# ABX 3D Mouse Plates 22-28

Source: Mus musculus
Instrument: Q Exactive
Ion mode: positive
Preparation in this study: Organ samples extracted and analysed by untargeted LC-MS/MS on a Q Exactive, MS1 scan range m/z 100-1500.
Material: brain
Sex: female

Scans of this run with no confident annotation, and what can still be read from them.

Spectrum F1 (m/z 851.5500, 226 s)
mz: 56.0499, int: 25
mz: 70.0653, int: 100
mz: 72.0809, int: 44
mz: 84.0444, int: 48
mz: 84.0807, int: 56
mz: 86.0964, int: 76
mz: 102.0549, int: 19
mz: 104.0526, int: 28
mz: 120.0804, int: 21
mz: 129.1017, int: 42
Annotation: Small ions: 120.0804 C8H10N+, 102.0549 C4H8NO2+, 86.0964 C5H12N+, 84.0807 C5H10N+, 84.0444 C4H6NO+, 72.0809 C4H10N+, 70.0653 C4H8N+, 56.0499 C3H6N+. Possible markers: 120.0804 (phenylalanine immonium), 86.0964 (leucine or isoleucine immonium), 84.0807 (lysine or pipecolate immonium). No confident formula. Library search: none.

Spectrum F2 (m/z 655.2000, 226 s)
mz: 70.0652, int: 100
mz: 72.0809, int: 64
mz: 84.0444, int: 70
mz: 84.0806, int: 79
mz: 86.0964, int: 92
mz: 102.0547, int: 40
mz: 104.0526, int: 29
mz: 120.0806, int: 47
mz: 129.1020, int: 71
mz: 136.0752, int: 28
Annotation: Small ions: 129.1020 C6H13N2O+, 120.0806 C8H10N+, 102.0547 C4H8NO2+, 86.0964 C5H12N+, 84.0806 C5H10N+, 84.0444 C4H6NO+, 72.0809 C4H10N+, 70.0652 C4H8N+. Possible markers: 120.0806 (phenylalanine immonium), 86.0964 (leucine or isoleucine immonium), 84.0806 (lysine or pipecolate immonium). No confident formula. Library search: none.

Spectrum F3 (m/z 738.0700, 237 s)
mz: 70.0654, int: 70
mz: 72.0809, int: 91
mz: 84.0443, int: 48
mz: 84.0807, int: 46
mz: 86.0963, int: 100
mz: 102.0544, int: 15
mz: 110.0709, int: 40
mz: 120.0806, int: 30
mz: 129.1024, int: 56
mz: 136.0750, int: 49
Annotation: Small ions: 129.1024 C6H13N2O+, 120.0806 C8H10N+, 110.0709 C5H8N3+, 102.0544 C4H8NO2+, 86.0963 C5H12N+, 84.0807 C5H10N+, 84.0443 C4H6NO+, 72.0809 C4H10N+, 70.0654 C4H8N+. Possible markers: 120.0806 (phenylalanine immonium), 110.0709 (histidine immonium), 86.0963 (leucine or isoleucine immonium). No confident formula. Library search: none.

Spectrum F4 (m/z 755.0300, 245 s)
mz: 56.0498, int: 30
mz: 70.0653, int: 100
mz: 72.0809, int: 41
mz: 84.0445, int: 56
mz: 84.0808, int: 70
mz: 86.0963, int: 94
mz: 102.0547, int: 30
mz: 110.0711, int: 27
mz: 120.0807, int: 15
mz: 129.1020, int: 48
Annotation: Small ions: 129.1020 C6H13N2O+, 120.0807 C8H10N+, 110.0711 C5H8N3+, 102.0547 C4H8NO2+, 86.0963 C5H12N+, 84.0808 C5H10N+, 84.0445 C4H6NO+, 72.0809 C4H10N+, 70.0653 C4H8N+, 56.0498 C3H6N+. Possible markers: 110.0711 (histidine immonium), 86.0963 (leucine or isoleucine immonium), 84.0808 (lysine or pipecolate immonium). No confident formula. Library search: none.

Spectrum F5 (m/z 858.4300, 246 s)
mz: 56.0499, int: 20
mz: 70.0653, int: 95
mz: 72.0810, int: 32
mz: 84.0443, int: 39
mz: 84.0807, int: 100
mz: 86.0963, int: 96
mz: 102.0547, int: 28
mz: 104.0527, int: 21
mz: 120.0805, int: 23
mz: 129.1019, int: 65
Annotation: Small ions: 129.1019 C6H13N2O+, 120.0805 C8H10N+, 102.0547 C4H8NO2+, 86.0963 C5H12N+, 84.0807 C5H10N+, 84.0443 C4H6NO+, 72.0810 C4H10N+, 70.0653 C4H8N+, 56.0499 C3H6N+. Possible markers: 120.0805 (phenylalanine immonium), 86.0963 (leucine or isoleucine immonium), 84.0807 (lysine or pipecolate immonium). No confident formula. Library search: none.

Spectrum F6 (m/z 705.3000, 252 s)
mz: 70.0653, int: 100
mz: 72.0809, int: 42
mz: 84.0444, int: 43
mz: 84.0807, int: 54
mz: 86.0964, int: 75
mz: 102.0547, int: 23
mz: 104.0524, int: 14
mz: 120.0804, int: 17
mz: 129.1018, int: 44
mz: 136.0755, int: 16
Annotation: Small ions: 136.0755 C8H10NO+, 129.1018 C6H13N2O+, 120.0804 C8H10N+, 102.0547 C4H8NO2+, 86.0964 C5H12N+, 84.0807 C5H10N+, 84.0444 C4H6NO+, 72.0809 C4H10N+, 70.0653 C4H8N+. Possible markers: 136.0755 (tyrosine immonium), 120.0804 (phenylalanine immonium), 86.0964 (leucine or isoleucine immonium). Tentative formulas, best first: C38H45N2O11+ (score 0.12, explains 90%). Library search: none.

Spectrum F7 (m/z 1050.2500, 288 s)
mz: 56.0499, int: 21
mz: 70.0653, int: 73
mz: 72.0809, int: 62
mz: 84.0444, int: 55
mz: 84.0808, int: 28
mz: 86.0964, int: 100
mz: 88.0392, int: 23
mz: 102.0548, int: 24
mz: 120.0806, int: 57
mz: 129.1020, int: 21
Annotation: Small ions: 129.1020 C6H13N2O+, 120.0806 C8H10N+, 102.0548 C4H8NO2+, 88.0392 C3H6NO2+, 86.0964 C5H12N+, 84.0808 C5H10N+, 84.0444 C4H6NO+, 72.0809 C4H10N+, 70.0653 C4H8N+, 56.0499 C3H6N+. Possible markers: 120.0806 (phenylalanine immonium), 86.0964 (leucine or isoleucine immonium), 84.0808 (lysine or pipecolate immonium). No confident formula. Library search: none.

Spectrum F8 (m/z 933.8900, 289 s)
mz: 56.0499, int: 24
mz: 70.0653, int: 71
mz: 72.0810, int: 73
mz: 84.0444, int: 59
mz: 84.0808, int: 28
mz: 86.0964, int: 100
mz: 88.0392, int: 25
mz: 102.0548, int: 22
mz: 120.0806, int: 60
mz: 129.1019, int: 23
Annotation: Small ions: 129.1019 C6H13N2O+, 120.0806 C8H10N+, 102.0548 C4H8NO2+, 88.0392 C3H6NO2+, 86.0964 C5H12N+, 84.0808 C5H10N+, 84.0444 C4H6NO+, 72.0810 C4H10N+, 70.0653 C4H8N+, 56.0499 C3H6N+. Possible markers: 120.0806 (phenylalanine immonium), 86.0964 (leucine or isoleucine immonium), 84.0808 (lysine or pipecolate immonium). No confident formula. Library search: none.

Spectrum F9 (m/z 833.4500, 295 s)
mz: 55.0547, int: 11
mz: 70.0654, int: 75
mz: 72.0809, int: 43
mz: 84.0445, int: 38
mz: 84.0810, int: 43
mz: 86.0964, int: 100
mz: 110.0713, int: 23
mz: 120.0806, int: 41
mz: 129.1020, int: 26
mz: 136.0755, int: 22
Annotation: Small ions: 136.0755 C8H10NO+, 129.1020 C6H13N2O+, 120.0806 C8H10N+, 110.0713 C5H8N3+, 86.0964 C5H12N+, 84.0810 C5H10N+, 84.0445 C4H6NO+, 72.0809 C4H10N+, 70.0654 C4H8N+, 55.0547 C4H7+. Possible markers: 136.0755 (tyrosine immonium), 120.0806 (phenylalanine immonium), 110.0713 (histidine immonium). No confident formula. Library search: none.

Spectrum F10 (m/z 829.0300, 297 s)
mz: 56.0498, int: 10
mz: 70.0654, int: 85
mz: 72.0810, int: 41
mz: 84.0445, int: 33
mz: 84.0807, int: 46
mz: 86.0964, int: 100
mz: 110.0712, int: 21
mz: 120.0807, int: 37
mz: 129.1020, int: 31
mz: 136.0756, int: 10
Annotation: Small ions: 136.0756 C8H10NO+, 129.1020 C6H13N2O+, 120.0807 C8H10N+, 110.0712 C5H8N3+, 86.0964 C5H12N+, 84.0807 C5H10N+, 84.0445 C4H6NO+, 72.0810 C4H10N+, 70.0654 C4H8N+, 56.0498 C3H6N+. Possible markers: 120.0807 (phenylalanine immonium), 110.0712 (histidine immonium), 86.0964 (leucine or isoleucine immonium). No confident formula. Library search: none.

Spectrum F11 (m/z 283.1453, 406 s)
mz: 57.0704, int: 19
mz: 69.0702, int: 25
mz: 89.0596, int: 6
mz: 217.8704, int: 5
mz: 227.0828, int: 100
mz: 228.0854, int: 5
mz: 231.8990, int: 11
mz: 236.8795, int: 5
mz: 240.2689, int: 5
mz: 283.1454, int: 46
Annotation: Losses from the precursor: C4H8 to 227.0828. Small ions: 89.0596 C4H9O2+, 69.0702 C5H9+, 57.0704 C4H9+. Tentative formulas, best first: C15H24O3P+ (score 0.16, explains 56%); C16H24ClO2+ (score 0.15, explains 56%). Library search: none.

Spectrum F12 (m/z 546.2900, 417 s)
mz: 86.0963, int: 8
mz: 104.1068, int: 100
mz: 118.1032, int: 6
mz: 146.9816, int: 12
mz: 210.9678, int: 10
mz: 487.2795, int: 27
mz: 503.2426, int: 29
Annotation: Small ions: 104.1068 C5H14NO+, 86.0963 C5H12N+. Possible markers: 104.1068 (choline). No confident formula. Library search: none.
